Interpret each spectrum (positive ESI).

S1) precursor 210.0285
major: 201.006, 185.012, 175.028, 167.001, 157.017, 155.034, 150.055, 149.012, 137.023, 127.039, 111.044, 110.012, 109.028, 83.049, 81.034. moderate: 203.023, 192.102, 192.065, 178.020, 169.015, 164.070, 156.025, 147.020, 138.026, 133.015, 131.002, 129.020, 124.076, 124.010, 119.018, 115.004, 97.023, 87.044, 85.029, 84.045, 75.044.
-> Small ions: 75.044 C3H7O2+. RT = 2.2 min

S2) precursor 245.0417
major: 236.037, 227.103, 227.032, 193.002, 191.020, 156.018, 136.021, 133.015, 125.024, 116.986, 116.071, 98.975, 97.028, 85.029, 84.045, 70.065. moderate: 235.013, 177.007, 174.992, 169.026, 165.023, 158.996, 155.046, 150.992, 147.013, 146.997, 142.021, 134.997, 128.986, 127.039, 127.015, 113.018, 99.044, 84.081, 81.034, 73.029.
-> Neutral losses: H2O to 227.032. Small ions: 127.039 C6H7O3+, 125.024 C6H5O3+, 116.071 C5H10NO2+, 99.044 C5H7O2+, 97.028 C5H5O2+, 85.029 C4H5O2+, 84.081 C5H10N+, 84.045 C4H6NO+, 81.034 C5H5O+, 73.029 C3H5O2+. Often a marker: 84.045 (glutamate or glutamine fragment); isomers are possible. RT = 1.6 min

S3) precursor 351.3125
major: 351.312 [C20H39N4O+ precursor], 206.154 [C13H20NO+], 129.139 [C7H17N2+], 112.112 [C7H14N+], 84.081 [C5H10N+], 70.065 [C4H8N+]. moderate: 277.227 [C17H29N2O+ loss of C3H10N2], 120.081 [C8H10N+], 102.091 [C5H12NO+], 86.097 [C5H12N+], 72.081 [C4H10N+]. minor: 334.286, 280.130, 202.108, 193.139, 190.123, 178.123 [C11H16NO+], 177.055, 166.087, 145.050, 142.123 [C8H16NO+], 141.066, 136.076 [C8H10NO+], 129.102 [C6H13N2O+], 123.117 [C9H15+], 121.101, 116.071, 115.087, 110.071 [C5H8N3+], 107.086, 107.049, 93.070 [C7H9+], 84.044 [C4H6NO+], 81.070 [C6H9+], 79.054 [C6H7+], 71.069.
-> C20H39N4O+; most likely C20H38N4O as [M+H]+. No structure assigned. RT = 7.6 min

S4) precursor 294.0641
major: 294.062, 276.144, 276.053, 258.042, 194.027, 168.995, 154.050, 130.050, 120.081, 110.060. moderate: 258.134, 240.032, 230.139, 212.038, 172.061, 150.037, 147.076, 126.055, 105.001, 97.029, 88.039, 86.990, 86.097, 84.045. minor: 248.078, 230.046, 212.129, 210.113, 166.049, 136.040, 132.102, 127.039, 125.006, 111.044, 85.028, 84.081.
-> Formula candidates: C10H16NO7S+, score 0.90. Assuming C10H16NO7S+: assigned ions: 276.053 C10H14NO6S+, 258.042 C10H12NO5S+, 240.032 C10H10NO4S+, 212.038 C9H10NO3S+, 194.027 C9H8NO2S+, 172.061 C7H10NO4+, 168.995 C7H5O3S+, 166.049 C8H8NO3+, 154.050 C7H8NO3+, 150.037 C8H8NS+, 136.040 C7H6NO2+, 132.102 C6H14NO2+, 130.050 C5H8NO3+, 127.039 C6H7O3+, 126.055 C6H8NO2+, 125.006 C6H5OS+, 120.081 C8H10N+, 111.044 C6H7O2+, 110.060 C6H8NO+, 105.001 C3H5O2S+, 97.029 C5H5O2+, 88.039 C3H6NO2+, 86.990 C3H3OS+, 86.097 C5H12N+, 85.028 C4H5O2+, 84.081 C5H10N+, 84.045 C4H6NO+. Neutral losses: H2O to 276.053, 2 H2O to 258.042, 3 H2O to 240.032. RT = 2.5 min

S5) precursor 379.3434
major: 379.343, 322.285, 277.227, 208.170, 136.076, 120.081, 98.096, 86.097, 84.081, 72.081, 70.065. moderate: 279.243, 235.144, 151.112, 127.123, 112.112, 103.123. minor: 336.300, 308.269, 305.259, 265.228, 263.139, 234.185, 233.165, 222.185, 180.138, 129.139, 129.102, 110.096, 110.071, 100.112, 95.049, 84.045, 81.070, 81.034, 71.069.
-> Formula candidates: C22H43N4O+, score 0.17. Small ions: 151.112 C10H15O+, 136.076 C8H10NO+, 129.139 C7H17N2+, 127.123 C7H15N2+, 120.081 C8H10N+, 112.112 C7H14N+, 110.096 C7H12N+, 110.071 C5H8N3+, 103.123 C5H15N2+, 98.096 C6H12N+, 86.097 C5H12N+, 84.081 C5H10N+, 84.045 C4H6NO+, 81.070 C6H9+, 81.034 C5H5O+, 72.081 C4H10N+, 70.065 C4H8N+. Often a marker: 136.076 (tyrosine immonium), 120.081 (phenylalanine immonium), 86.097 (leucine or isoleucine immonium); isomers are possible. RT = 7.8 min

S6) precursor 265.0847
major: 193.002, 177.055, 171.076 [C7H11N2O3+ loss of C2H6O2S], 150.058 [C5H12NO2S+], 145.028 [C9H5O2+], 133.032 [C5H9O2S+], 104.053 [C4H10NS+], 88.039 [C3H6NO2+]. moderate: 265.084 [C9H17N2O5S+ precursor], 247.049, 230.049 [C9H12NO4S+ loss of H2O + NH3], 219.080 [C8H15N2O3S+ loss of CH2O2], 217.082 [C8H13N2O5+ loss of CH4S], 205.064 [C7H13N2O3S+ loss of C2H4O2], 182.045 [C8H8NO4+ loss of CH9NOS], 174.991, 165.006, 162.990, 159.059 [C6H11N2OS+], 157.061 [C6H9N2O3+], 153.066 [C7H9N2O2+], 144.979. minor: 247.074 [C9H15N2O4S+ loss of H2O], 199.071 [C8H11N2O4+ loss of CH6OS], 193.038, 184.043 [C8H10NO2S+ loss of CH7NO3], 181.000, 154.050 [C7H8NO3+], 136.039 [C7H6NO2+], 130.050 [C5H8NO3+], 124.039 [C6H6NO2+], 116.985, 111.055 [C5H7N2O+], 103.039 [C4H7O3+], 102.055 [C4H8NO2+], 72.081 [C4H10N+].
-> Tentatively Asp-Met, CSCCC(NC(=O)C(N)CC(=O)O)C(=O)O or a related isomer (C9H16N2O5S, [M+H]+). Likely class: Carboxylic acids and derivatives. RT = 2.3 min.
Chance of each structure for C9H16N2O5S [M+H]+: Asp-Met, CSCCC(NC(=O)C(N)CC(=O)O)C(=O)O, p=61%; not listed, p=39%

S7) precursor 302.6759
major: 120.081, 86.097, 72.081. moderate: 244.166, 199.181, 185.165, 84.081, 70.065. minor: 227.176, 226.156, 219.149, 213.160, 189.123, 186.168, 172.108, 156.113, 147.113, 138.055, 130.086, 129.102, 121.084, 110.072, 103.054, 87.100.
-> Small ions: 86.097 C5H12N+, 84.081 C5H10N+, 72.081 C4H10N+, 70.065 C4H8N+. Often a marker: 86.097 (leucine or isoleucine immonium), 70.065 (proline immonium); isomers are possible. RT = 7.4 min

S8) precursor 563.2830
major: 183.149 [C10H19N2O+], 70.065 [C4H8N+]. moderate: 392.218 [C20H30N3O5+], 354.214, 269.124, 230.114 [C9H16N3O4+], 211.144 [C11H19N2O2+], 172.072 [C6H10N3O3+], 86.097 [C5H12N+]. minor: 382.209 [C17H28N5O5+], 365.183, 337.187, 252.097, 241.130 [C10H17N4O3+], 240.134, 224.103 [C10H14N3O3+], 161.092 [C6H13N2O3+], 155.045 [C6H7N2O3+], 144.065, 136.076, 127.050 [C5H7N2O2+], 115.087, 104.053, 84.045.
-> Tentative composition C26H39N6O8+. RT = 7.8 min

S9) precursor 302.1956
major: 302.196 [C15H28NO5+ precursor], 284.221, 252.159 [C14H22NO3+ loss of CH6O2], 240.232, 98.060 [C5H8NO+]. moderate: 266.211, 256.191 [C14H26NO3+ loss of CH2O2], 238.180 [C14H24NO2+ loss of CH2O2 + H2O], 170.154 [C10H20NO+], 149.096 [C10H13O+], 126.055 [C6H8NO2+], 121.101 [C9H13+], 109.101 [C8H13+], 107.086 [C8H11+], 95.086 [C7H11+], 93.070 [C7H9+], 87.044 [C4H7O2+], 86.096 [C5H12N+], 86.060 [C4H8NO+], 81.070 [C6H9+], 79.054 [C6H7+], 70.065 [C4H8N+]. minor: 248.200, 234.149 [C14H20NO2+ loss of CH8O3], 229.051, 224.201 [C14H26NO+ loss of CH2O4], 224.165 [C13H22NO2+ loss of C2H6O3], 222.223, 184.133 [C10H18NO2+], 154.086 [C8H12NO2+], 135.117 [C10H15+], 97.065 [C6H9O+], 91.054 [C7H7+], 83.086 [C6H11+], 83.049 [C5H7O+], 72.081 [C4H10N+].
-> C15H28NO5+; most likely C15H27NO5 as [M+H]+. No structure assigned. Likely class: Carboxylic acids and derivatives. RT = 8.3 min

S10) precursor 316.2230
major: 163.039 [C9H7O3+], 146.118 [C7H16NO2+], 143.118 [C7H15N2O+], 86.097 [C5H12N+]. minor: 171.113 [C8H15N2O2+], 154.086, 145.029 [C9H5O2+], 137.060 [C8H9O2+], 135.044 [C8H7O2+], 117.033, 91.054.
-> C15H30N3O4+; most likely C15H29N3O4 as [M+H]+. No structure assigned. A better scan would help confirm this. RT = 8.4 min

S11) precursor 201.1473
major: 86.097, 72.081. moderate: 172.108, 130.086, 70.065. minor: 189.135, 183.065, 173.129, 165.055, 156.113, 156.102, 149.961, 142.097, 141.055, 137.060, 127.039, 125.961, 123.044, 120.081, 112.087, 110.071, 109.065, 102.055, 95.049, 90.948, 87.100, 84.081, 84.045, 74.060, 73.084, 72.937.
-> Small ions: 172.108 C7H14N3O2+, 156.113 C7H14N3O+, 130.086 C6H12NO2+. RT = 7.3 min

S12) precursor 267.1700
major: 250.144 [C14H20NO3+ loss of NH3], 137.060 [C8H9O2+], 136.062, 120.081 [C8H10N+]. moderate: 267.170 [C14H23N2O3+ precursor], 72.081 [C4H10N+]. minor: 179.070 [C10H11O3+ loss of C4H12N2].
-> C14H23N2O3+; most likely C14H22N2O3 as [M+H]+. No structure assigned. RT = 2.5 min.
Chance of each structure for C14H22N2O3 [M+H]+: COc1cc(CCC(=O)NCCCCN)ccc1O, p=58%; not listed, p=42%

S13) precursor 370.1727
major: 238.130 [C10H16N5O2+]. moderate: 370.172 [C15H24N5O6+ precursor], 136.062 [C5H6N5+]. minor: 220.120 [C10H14N5O+], 202.109, 156.077, 148.062, 110.071, 70.065.
-> Tentatively CC(C)(O)C(O)CNc1ncnc2c1ncn2C1OC(CO)C(O)C1O or a related isomer (C15H23N5O6, [M+H]+). Likely class: Purine nucleosides. RT = 7.4 min.
Chance of each structure for C15H23N5O6 [M+H]+: CC(C)(O)C(O)CNc1ncnc2c1ncn2C1OC(CO)C(O)C1O, p=18%; OCC(CO)CCNc1ncnc2c1ncn2C1OC(CO)C(O)C1O (in silico), p=7%; CC(O)(CO)CCNc1ncnc2c1ncn2C1OC(CO)C(O)C1O (in silico), p=4%; not listed, p=71%

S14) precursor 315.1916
major: 70.065 [C4H8N+]. moderate: 169.134 [C9H17N2O+], 120.081 [C8H10N+], 86.097 [C5H12N+]. minor: 286.187, 269.160, 197.129, 172.108, 140.082, 130.086 [C6H12NO2+], 129.102 [C6H13N2O+], 102.091, 84.081 [C5H10N+], 84.045, 72.081 [C4H10N+], 71.069.
-> Tentative composition C15H27N2O5+. Likely class: Carboxylic acids and derivatives. RT = 7.8 min

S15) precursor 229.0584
major: 85.029 [C4H5O2+], 72.081 [C4H10N+]. moderate: 212.091, 151.039, 139.039 [C7H7O3+ loss of H7KN2O], 127.039 [C6H7O3+], 123.044 [C7H7O2+], 111.044 [C6H7O2+], 109.028 [C6H5O2+], 97.028 [C5H5O2+], 95.049 [C6H7O+], 83.049 [C5H7O+], 81.034 [C5H5O+]. minor: 211.061, 194.045, 193.049, 166.050, 165.066, 165.054, 163.039, 147.044, 145.049, 137.060, 122.060 [C7H8NO+], 121.029 [C7H5O2+], 111.008 [C5H3O3+], 110.071, 99.044 [C5H7O2+], 96.044 [C5H6NO+], 91.054 [C7H7+], 87.055 [C3H7N2O+], 84.081 [C5H10N+], 84.044 [C4H6NO+], 79.054, 71.013 [C3H3O2+], 70.066 [C4H8N+].
-> C7H14KN2O4+; most likely C7H14N2O4 as [M+K]+. No structure assigned. Likely class: Carboxylic acids and derivatives. Another ion of the same compound would help confirm this. RT = 1.2 min

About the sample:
Organism or sample type: Solanum lycopersicum
Mass spectrometer: Q Exactive
Study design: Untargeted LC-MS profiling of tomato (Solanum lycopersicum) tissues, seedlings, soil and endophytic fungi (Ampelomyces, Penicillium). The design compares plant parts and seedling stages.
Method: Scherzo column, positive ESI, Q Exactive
Material: Seed
Extract: methanol-water (1:1)
Project: Tomato Endophyte Positive Mode
